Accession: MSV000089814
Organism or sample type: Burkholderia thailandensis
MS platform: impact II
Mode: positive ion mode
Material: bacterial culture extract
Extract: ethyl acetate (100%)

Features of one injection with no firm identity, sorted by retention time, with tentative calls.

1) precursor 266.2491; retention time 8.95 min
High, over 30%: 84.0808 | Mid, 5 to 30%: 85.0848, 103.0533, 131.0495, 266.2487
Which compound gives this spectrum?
The ion is C17H32NO+. A better scan would help confirm this. Estimated probability 0.91.

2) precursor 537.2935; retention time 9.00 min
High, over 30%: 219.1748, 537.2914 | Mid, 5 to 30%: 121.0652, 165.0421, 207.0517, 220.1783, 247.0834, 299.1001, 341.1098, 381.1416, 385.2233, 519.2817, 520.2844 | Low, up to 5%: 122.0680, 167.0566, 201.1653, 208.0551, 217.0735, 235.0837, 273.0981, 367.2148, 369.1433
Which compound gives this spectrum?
Neutral losses: H2O to 519.2817. Ion C26H41N4O8+, likely [M+H]+ of C26H40N4O8; structure open. Estimated probability 0.72.

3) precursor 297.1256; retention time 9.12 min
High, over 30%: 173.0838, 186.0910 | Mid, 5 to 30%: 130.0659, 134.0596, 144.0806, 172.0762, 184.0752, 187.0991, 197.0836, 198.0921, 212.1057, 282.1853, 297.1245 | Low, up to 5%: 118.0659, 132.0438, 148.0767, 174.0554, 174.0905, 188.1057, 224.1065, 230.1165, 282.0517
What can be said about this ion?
Formula candidates: C17H17N2O3+, score 0.82. The first would be C17H16N2O3 as [M+H]+. If C17H17N2O3+: assigned ions: 198.0921 C13H12NO+, 186.0910 C12H12NO+, 184.0752 C12H10NO+, 172.0762 C11H10NO+, 144.0806 C10H10N+, 134.0596 C8H8NO+.

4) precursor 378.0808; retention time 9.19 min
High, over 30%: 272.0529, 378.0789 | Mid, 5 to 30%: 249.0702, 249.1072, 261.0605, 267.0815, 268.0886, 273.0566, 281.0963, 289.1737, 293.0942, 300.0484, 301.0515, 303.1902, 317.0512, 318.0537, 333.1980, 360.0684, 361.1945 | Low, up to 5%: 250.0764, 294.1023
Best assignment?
No confident match or formula.

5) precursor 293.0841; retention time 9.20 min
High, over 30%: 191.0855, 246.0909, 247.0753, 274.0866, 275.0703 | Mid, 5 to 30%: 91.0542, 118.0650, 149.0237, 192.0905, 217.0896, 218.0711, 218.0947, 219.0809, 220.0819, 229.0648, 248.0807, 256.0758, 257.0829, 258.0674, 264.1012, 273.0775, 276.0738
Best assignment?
Best ion formula, uncertain: C18H13O4+. A better scan would help confirm this.

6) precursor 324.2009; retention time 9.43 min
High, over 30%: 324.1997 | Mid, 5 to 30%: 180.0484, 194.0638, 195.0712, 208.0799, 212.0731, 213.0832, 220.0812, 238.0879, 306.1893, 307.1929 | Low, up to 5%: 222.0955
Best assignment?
Neutral losses: H2O to 306.1893. Fragment formulas: 306.1893 C18H28NOS+, 208.0799 C11H14NOS+, 194.0638 C10H12NOS+. Best ion formula, uncertain: C18H30NO2S+. Estimated probability 0.72.

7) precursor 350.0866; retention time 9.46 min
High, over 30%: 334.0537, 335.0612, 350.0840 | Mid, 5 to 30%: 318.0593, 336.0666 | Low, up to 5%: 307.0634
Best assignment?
Neutral losses: CH4O to 318.0593. Ion C20H16NO3S+, likely [M+H]+ of C20H15NO3S; structure open. Estimated probability 0.72.

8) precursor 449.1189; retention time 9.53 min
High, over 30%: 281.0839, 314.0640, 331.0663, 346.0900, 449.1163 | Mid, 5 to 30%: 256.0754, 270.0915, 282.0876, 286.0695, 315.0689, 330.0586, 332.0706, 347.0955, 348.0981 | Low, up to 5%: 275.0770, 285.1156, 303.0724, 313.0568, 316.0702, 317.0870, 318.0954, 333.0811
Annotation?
Assigned ions: 331.0663 C17H15O5S+, 314.0640 C20H12NOS+. Best ion formula, uncertain: C24H21N2O5S+. Estimated probability 0.70.

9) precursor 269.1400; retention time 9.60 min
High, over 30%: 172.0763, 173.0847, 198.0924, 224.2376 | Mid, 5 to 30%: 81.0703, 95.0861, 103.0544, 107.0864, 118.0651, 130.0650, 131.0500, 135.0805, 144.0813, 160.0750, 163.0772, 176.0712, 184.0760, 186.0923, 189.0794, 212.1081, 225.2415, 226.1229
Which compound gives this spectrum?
Neutral losses: C6H10O5 to 107.0864. Best ion formula, uncertain: C14H21O5+. The call may need more than this one scan. Some main peaks are unassigned, so the spectrum may be mixed.

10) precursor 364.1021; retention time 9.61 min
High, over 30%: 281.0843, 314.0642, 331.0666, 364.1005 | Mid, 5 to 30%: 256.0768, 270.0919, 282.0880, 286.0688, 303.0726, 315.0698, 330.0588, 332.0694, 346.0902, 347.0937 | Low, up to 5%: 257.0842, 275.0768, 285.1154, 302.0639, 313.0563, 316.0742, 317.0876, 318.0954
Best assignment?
Neutral losses: H2O to 346.0902. Fragments: 330.0588 C20H12NO2S+, 314.0642 C20H12NOS+. Ion C21H18NO3S+, likely [M+H]+ of C21H17NO3S; structure open. Estimated probability 0.78.

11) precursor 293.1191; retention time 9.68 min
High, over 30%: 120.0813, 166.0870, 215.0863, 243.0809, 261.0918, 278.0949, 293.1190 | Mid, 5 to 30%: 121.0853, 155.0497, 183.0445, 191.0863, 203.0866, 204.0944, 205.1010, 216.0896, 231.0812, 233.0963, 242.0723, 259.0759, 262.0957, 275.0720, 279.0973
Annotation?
Neutral losses: CH4O to 261.0918, C2H4O2 to 233.0963. Fragments with one fitting formula: 120.0813 C8H10N+.

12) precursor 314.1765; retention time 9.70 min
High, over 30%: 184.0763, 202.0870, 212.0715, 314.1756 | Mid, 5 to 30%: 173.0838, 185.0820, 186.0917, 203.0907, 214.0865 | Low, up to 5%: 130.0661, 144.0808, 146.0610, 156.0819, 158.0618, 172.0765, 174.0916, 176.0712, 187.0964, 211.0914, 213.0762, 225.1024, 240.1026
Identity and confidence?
Fragments with one fitting formula: 130.0661 C9H8N+. Formula candidates: C19H24NO3+, score 0.75. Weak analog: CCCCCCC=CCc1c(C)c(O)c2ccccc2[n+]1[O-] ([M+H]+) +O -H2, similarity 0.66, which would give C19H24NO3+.

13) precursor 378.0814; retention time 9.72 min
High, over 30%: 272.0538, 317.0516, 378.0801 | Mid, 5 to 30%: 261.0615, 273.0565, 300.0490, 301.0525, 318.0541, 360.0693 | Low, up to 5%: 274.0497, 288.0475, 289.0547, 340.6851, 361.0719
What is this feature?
Neutral losses: H2O to 360.0693. Formula candidates: C21H16NO4S+, score 0.48.

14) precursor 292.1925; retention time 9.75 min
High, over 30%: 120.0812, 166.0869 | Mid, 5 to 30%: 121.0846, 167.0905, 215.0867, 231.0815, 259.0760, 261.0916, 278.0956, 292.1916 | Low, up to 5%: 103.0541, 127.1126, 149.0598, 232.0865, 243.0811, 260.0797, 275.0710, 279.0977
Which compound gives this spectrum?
Fragment formulas: 166.0869 C9H12NO2+, 127.1126 C8H15O+, 120.0812 C8H10N+. Tentatively Phe-C8:0, CCCCCCCC(=O)NC(Cc1ccccc1)C(=O)O (C17H25NO3, [M+H]+). Class: Carboxylic acids and derivatives. Estimated probability 0.68.
Chance of each structure for C17H25NO3 [M+H]+: Phe-C8:0, CCCCCCCC(=O)NC(Cc1ccccc1)C(=O)O: 68%; none of these: 32%

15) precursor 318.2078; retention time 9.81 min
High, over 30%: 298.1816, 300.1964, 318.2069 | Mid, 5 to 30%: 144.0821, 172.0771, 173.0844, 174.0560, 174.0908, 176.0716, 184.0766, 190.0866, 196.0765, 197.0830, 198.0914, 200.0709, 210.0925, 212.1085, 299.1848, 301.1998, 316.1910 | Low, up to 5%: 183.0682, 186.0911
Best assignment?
Neutral losses: H2O to 300.1964. Fragments with one fitting formula: 144.0821 C10H10N+. Formula candidates: C19H28NO3+, score 0.91. The first would be C19H27NO3 as [M+H]+.

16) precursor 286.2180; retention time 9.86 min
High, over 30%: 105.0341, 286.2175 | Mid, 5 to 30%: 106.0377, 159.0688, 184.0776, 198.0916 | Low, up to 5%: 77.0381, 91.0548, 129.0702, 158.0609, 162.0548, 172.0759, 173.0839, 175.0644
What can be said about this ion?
Main product ions: 172.0759 C11H10NO+, 158.0609 C10H8NO+, 129.0702 C10H9+, 105.0341 C7H5O+, 77.0381 C6H5+. Ion C19H28NO+, likely [M+H]+ of C19H27NO; structure open. Estimated probability 0.83.
Chance of each structure for C19H27NO [M+H]+: 2-Decyl-1H-quinolin-4-one, CCCCCCCCCCc1cc(=O)c2ccccc2[nH]1: 18%; none of these: 82%

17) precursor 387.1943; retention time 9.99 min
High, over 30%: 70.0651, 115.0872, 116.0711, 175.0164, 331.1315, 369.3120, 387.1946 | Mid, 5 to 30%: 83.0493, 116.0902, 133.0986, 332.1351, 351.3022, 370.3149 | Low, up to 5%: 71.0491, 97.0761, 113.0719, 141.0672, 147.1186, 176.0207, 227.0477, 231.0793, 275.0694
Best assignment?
Neutral losses: C4H8 to 331.1315. Best ion formula, uncertain: C21H27N2O5+. A better scan would help confirm this. Estimated probability 0.74.

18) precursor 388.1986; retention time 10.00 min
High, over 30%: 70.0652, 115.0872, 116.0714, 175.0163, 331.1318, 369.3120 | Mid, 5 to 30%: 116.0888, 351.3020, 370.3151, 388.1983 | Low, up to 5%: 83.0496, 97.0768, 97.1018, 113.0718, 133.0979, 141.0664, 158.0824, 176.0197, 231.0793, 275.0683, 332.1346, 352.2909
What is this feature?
Best ion formula, uncertain: C21H27N2O5+. What was isolated is the M+1 isotope of that ion. Estimated probability 0.68.

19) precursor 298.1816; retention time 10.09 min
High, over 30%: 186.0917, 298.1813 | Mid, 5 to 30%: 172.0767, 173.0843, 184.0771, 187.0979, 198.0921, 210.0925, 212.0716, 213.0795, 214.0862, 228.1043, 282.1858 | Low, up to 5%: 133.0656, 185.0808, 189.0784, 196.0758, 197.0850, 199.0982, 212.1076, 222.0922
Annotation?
Formula candidates: C19H24NO2+, score 0.85. The first would be C19H23NO2 as [M+H]+. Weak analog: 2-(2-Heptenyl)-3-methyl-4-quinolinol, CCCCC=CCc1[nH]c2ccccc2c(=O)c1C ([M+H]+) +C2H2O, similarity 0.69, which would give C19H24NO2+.

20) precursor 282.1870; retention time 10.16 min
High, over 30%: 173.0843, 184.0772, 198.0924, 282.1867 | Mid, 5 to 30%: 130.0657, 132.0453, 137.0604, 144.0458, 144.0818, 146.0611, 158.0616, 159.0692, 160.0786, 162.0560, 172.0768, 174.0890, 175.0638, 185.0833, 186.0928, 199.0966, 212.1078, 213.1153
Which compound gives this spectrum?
Fragments with one fitting formula: 144.0818 C10H10N+, 130.0657 C9H8N+. Formula candidates: C19H24NO+, score 0.88. The first would be C19H23NO as [M+H]+.

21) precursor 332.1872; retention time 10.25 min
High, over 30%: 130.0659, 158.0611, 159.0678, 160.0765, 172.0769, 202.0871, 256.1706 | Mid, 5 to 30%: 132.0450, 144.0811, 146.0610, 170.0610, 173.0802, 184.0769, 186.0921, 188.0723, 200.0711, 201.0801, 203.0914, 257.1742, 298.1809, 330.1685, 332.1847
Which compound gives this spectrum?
Best ion formula, uncertain: C19H26NO4+. This ion alone may not settle the call. Estimated probability 0.73.

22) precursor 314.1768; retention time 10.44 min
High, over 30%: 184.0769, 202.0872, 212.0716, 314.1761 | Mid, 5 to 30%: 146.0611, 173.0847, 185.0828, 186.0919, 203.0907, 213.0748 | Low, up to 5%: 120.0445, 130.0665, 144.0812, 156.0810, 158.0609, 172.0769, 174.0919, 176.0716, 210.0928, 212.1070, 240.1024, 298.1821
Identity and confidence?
Formula candidates: C19H24NO3+, score 0.71. If C19H24NO3+: peaks explained: 240.1024 C15H14NO2+, 212.0716 C13H10NO2+, 202.0872 C12H12NO2+, 186.0919 C12H12NO+, 184.0769 C12H10NO+, 146.0611 C9H8NO+. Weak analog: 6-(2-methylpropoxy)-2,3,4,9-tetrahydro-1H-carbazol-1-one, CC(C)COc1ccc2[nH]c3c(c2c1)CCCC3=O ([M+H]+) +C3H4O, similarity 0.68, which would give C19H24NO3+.
